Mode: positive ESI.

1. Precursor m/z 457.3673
strong (>30%): 191.1787 [C14H23+] 203.1793 [C15H23+] 249.1844 [C16H25O2+] 439.3563 [C30H47O2+ (H2O lost)]
medium (5-30%): 163.1478 [C12H19+] 189.1633 [C14H21+] 192.1813 393.3513 [C29H45+ (CH2O2 + H2O lost)] 440.3585 457.3668 [C30H49O3+ (precursor)]
-> Tentatively Oleanolic acid, CC1(C)CCC2(C(=O)O)CCC3(C)C(=CCC4C5(C)CCC(O)C(C)(C)C5CCC43C)C2C1 or a related isomer (C30H48O3, [M+H]+). Class: Prenol lipids. (p = 0.66). Elutes at 552 s.
Possible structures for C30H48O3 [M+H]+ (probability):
0.20 Oleanolic acid, CC1(C)CCC2(C(=O)O)CCC3(C)C(=CCC4C5(C)CCC(O)C(C)(C)C5CCC43C)C2C1
0.12 Ursolic acid, CC1CCC2(C(=O)O)CCC3(C)C(=CCC4C5(C)CCC(O)C(C)(C)C5CCC43C)C2C1C
0.07 Katonic acid, CC1(C(=O)O)CCC2(C)CCC3(C)C(=CCC4C5(C)CCC(O)C(C)(C)C5CCC43C)C2C1
0.05 Ursolic acid (Malol), CC1CC(C(=O)O)C2CCC3(C)C(=CCC4C5(C)CCC(O)C(C)(C)C5CCC43C)C2C1C
0.05 Oleanolic Acid (Caryophyllin), CC1(C)CC(C(=O)O)C2CCC3(C)C(=CCC4C5(C)CCC(O)C(C)(C)C5CCC43C)C2C1
0.51 other

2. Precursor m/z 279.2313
strong (>30%): 279.2317 [C18H31O2+ (precursor)]
medium (5-30%): 81.0702 [C6H9+] 95.0855 [C7H11+] 109.1009 [C8H13+] 123.1160 [C9H15+] 137.1312 [C10H17+]
weak (<5%): 147.1169 [C11H15+] 165.1241 243.2102 [C18H27+ (2 H2O lost)] 261.2195 [C18H29O+ (H2O lost)]
-> Likely the lipid FA 18:3 (C18H30O2, [M+H]+). (p = 0.81). Elutes at 553 s.

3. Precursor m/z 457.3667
strong (>30%): 191.1782 [C14H23+] 203.1784 [C15H23+] 249.1854 439.3556 [C30H47O2+ (H2O lost)]
medium (5-30%): 119.0851 [C9H11+] 163.1486 189.1640 [C14H21+] 204.1817 217.1942 [C16H25+] 440.3614
-> Tentatively Oleanolic acid, CC1(C)CCC2(C(=O)O)CCC3(C)C(=CCC4C5(C)CCC(O)C(C)(C)C5CCC43C)C2C1 or a related isomer (C30H48O3, [M+H]+). (p = 0.67). Elutes at 553 s.
Possible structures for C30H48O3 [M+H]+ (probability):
0.21 Oleanolic acid, CC1(C)CCC2(C(=O)O)CCC3(C)C(=CCC4C5(C)CCC(O)C(C)(C)C5CCC43C)C2C1
0.12 Ursolic acid, CC1CCC2(C(=O)O)CCC3(C)C(=CCC4C5(C)CCC(O)C(C)(C)C5CCC43C)C2C1C
0.07 Katonic acid, CC1(C(=O)O)CCC2(C)CCC3(C)C(=CCC4C5(C)CCC(O)C(C)(C)C5CCC43C)C2C1
0.05 Ursolic acid (Malol), CC1CC(C(=O)O)C2CCC3(C)C(=CCC4C5(C)CCC(O)C(C)(C)C5CCC43C)C2C1C
0.05 Oleanolic Acid (Caryophyllin), CC1(C)CC(C(=O)O)C2CCC3(C)C(=CCC4C5(C)CCC(O)C(C)(C)C5CCC43C)C2C1
0.50 other

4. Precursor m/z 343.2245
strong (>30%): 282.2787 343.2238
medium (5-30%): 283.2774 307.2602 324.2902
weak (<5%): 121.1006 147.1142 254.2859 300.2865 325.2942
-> Best ion formula, uncertain: C20H32NaO3+. Another ion of the same compound would help confirm this. Elutes at 553 s.

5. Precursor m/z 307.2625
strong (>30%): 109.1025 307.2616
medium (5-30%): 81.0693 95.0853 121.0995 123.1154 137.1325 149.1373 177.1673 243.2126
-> Composition C20H35O2+; not identified further. Elutes at 554 s.

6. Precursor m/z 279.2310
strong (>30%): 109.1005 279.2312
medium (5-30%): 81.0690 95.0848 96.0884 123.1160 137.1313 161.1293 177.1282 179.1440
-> Composition C18H31O2+; not identified further. Elutes at 555 s.

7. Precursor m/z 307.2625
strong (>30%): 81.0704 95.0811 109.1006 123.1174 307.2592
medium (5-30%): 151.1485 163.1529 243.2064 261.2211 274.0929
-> Precursor loses C2H6O to 261.2211. By mass alone: 109.1006 C8H13+. Elutes at 555 s.

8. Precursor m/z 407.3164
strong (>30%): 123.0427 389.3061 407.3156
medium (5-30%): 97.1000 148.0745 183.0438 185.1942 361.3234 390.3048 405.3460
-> Composition C25H43O4+; not identified further. This scan alone may not settle the call. Elutes at 556 s.

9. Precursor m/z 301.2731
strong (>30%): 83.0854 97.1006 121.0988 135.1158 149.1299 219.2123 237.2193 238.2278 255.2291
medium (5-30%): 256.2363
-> Composition C18H37O3+; not identified further. Another ion of the same compound would help confirm this. Elutes at 556 s.

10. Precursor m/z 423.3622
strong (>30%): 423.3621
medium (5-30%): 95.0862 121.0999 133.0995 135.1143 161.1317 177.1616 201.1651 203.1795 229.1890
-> Best ion formula, uncertain: C30H47O+. Elutes at 557 s.

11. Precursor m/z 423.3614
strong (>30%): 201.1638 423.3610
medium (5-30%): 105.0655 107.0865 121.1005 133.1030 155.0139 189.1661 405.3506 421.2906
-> Composition C30H47O+; not identified further. Elutes at 558 s.

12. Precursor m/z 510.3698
strong (>30%): 142.0276 369.3478
medium (5-30%): 81.0697 [C6H9+] 109.1023 148.1221 187.1525 215.1794 [C16H23+] 247.2432 365.3290 370.3580
-> Likely CC(C)CCCC(C)C1CCC2C3CC=C4CC(OP(=O)(O)OCCN)CCC4(C)C3CCC12C or a close isomer (C29H52NO4P, [M+H]+). Class: Steroids and steroid derivatives. (p = 0.75). Elutes at 558 s.
Possible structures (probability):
0.32 CC(C)CCCC(C)C1CCC2C3CC=C4CC(OP(=O)(O)OCCN)CCC4(C)C3CCC12C as [M+H]+
0.04 CC(C)CCCC(C)C1CCC2C3CC=C4CC(OP5(=O)OCCO5)CCC4(C)C3CCC12C as [M+NH4]+
0.64 other

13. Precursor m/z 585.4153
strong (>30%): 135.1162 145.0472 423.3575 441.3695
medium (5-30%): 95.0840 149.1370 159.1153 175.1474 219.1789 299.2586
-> Best ion formula, uncertain: C36H57O6+. Elutes at 559 s.

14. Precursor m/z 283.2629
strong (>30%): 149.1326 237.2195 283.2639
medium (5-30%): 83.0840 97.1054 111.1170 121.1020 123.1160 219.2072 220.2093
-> Precursor loses C2H6O to 237.2195. By mass alone: 123.1160 C9H15+, 111.1170 C8H15+. Elutes at 559 s.

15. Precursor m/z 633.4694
strong (>30%): 337.2342 [C18H34NaO4+] 633.4659 [C36H66NaO7+ (precursor)]
medium (5-30%): 319.2229 [C18H32NaO3+] 338.2421 630.4384
weak (<5%): 172.9443 227.0858 309.1396 313.2783 320.2337
-> Best ion formula, uncertain: C36H66NaO7+. (p = 0.59). Elutes at 560 s.

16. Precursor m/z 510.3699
strong (>30%): 142.0262 [C2H9NO4P+] 369.3515 [C27H45+]
medium (5-30%): 147.1180 161.1287 181.1248 189.1665 201.1626 [C15H21+] 341.3103 365.3167 [C20H46O3P+] 370.3571
-> Likely CC(C)CCCC(C)C1CCC2C3CC=C4CC(OP(=O)(O)OCCN)CCC4(C)C3CCC12C or a close isomer (C29H52NO4P, [M+H]+). Class: Steroids and steroid derivatives. (p = 0.75). Elutes at 560 s.
Possible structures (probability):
0.35 CC(C)CCCC(C)C1CCC2C3CC=C4CC(OP(=O)(O)OCCN)CCC4(C)C3CCC12C as [M+H]+
0.06 CC(C)CCCC(C)C1CCC2C3CC=C4CC(OP5(=O)OCCO5)CCC4(C)C3CCC12C as [M+NH4]+
0.59 other

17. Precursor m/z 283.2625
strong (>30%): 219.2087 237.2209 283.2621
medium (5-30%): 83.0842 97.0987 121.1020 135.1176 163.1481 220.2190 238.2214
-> Composition C18H35O2+; not identified further. This scan alone may not settle the call. Elutes at 560 s.

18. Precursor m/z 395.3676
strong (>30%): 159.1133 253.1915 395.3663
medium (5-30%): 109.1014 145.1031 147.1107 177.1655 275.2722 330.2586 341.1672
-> Best ion formula, uncertain: C29H47+. This scan alone may not settle the call. Some main peaks are unassigned, so the spectrum may be mixed. Elutes at 561 s.

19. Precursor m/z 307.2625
strong (>30%): 95.0854 [C7H11+] 307.2626 [C20H35O2+ (precursor)]
medium (5-30%): 81.0695 [C6H9+] 109.1007 [C8H13+] 121.1005 [C9H13+] 123.1154 [C9H15+] 135.1160 [C10H15+] 137.1297 243.2088 [C18H27+ (C2H8O2 lost)] 261.2216
-> Likely formula C20H34O2 ([M+H]+, ion C20H35O2+). (p = 0.92). Elutes at 563 s.

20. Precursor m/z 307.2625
strong (>30%): 95.0852 [C7H11+] 307.2616 [C20H35O2+ (precursor)]
medium (5-30%): 81.0695 [C6H9+] 109.1011 [C8H13+] 123.1168 [C9H15+] 135.1159 [C10H15+] 137.1326 [C10H17+] 219.2090 [C16H27+ (C4H8O2 lost)] 243.2133 261.2200 [C18H29O+ (C2H6O lost)]
-> Likely formula C20H34O2 ([M+H]+, ion C20H35O2+). Class: Fatty Acyls. (p = 0.93). Elutes at 564 s.

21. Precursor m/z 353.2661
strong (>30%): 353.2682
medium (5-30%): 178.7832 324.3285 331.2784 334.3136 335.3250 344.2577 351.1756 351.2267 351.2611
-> No annotation. Elutes at 566 s.

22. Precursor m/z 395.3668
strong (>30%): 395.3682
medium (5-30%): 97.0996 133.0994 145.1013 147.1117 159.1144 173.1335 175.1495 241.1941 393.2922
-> By mass alone: 147.1117 C6H15N2O2+, 145.1013 C11H13+. Elutes at 569 s.

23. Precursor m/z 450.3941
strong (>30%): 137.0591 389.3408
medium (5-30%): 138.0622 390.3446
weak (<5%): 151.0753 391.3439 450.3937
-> Formula candidates: C28H52NO3+, score 0.83. If right, neutral C28H51NO3, [M+H]+. Under C28H52NO3+: peaks explained: 389.3408 C26H45O2+, 137.0591 C8H9O2+. Elutes at 570 s.

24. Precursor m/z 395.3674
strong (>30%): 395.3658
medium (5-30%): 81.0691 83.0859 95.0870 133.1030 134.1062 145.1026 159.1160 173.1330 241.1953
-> Best ion formula, uncertain: C29H47+. Elutes at 570 s.

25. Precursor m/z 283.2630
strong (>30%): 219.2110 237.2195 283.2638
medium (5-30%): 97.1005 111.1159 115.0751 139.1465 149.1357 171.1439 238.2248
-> Precursor loses C2H6O to 237.2195. By mass alone: 115.0751 C6H11O2+, 111.1159 C8H15+, 97.1005 C7H13+. Elutes at 571 s.

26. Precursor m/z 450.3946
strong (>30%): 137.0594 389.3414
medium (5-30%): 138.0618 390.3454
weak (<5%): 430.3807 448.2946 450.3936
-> Formula candidates: C28H52NO3+, score 0.59. If right, neutral C28H51NO3, [M+H]+. Under C28H52NO3+: main product ions: 389.3414 C26H45O2+, 137.0594 C8H9O2+. Elutes at 571 s.

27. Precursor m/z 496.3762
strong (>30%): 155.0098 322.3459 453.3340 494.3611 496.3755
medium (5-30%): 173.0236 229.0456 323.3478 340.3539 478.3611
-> Best ion formula, uncertain: C25H55NO6P+. This scan alone may not settle the call. Elutes at 571 s.

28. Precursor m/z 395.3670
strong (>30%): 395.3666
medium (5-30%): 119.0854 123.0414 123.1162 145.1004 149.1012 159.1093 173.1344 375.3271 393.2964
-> Best ion formula, uncertain: C29H47+. This scan alone may not settle the call. Elutes at 571 s.

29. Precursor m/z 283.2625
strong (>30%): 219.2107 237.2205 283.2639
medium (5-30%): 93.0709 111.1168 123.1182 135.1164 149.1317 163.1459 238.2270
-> Formula candidates: C18H35O2+, score 0.64. If right, neutral C18H34O2, [M+H]+. Under C18H35O2+: fragments: 237.2205 C16H29O+, 219.2107 C16H27+, 149.1317 C11H17+, 135.1164 C10H15+, 111.1168 C8H15+. Precursor loses C2H6O to 237.2205. Elutes at 572 s.

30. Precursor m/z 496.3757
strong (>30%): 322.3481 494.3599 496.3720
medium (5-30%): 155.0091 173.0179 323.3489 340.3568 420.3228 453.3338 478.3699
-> Best ion formula, uncertain: C25H55NO6P+. This scan alone may not settle the call. Elutes at 572 s.

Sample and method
Organism or sample type: Mus musculus
Mass spectrometer: Bruker impact HD (Q-TOF)
Preparation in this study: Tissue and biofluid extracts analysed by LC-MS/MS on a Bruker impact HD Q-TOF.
Time: embryonic day 17.5
Title: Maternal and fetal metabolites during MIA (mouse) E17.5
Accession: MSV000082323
